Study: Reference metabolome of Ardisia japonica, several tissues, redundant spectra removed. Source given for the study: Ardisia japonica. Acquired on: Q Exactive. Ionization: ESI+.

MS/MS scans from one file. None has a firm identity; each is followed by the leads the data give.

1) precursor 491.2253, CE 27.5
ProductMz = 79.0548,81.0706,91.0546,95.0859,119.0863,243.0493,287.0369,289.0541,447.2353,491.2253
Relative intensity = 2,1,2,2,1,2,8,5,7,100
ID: Ion formula probably C24H36NaO9+.

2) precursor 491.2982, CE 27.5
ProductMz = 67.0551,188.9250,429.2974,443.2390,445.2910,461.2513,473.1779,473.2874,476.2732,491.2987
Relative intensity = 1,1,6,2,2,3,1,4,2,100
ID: Ion formula probably C26H44NaO7+.

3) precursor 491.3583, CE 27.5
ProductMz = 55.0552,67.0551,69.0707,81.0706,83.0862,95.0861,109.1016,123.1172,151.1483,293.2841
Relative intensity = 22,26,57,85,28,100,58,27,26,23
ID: Low-mass fragments fit 123.1172 C9H15+, 109.1016 C8H13+, 95.0861 C7H11+.
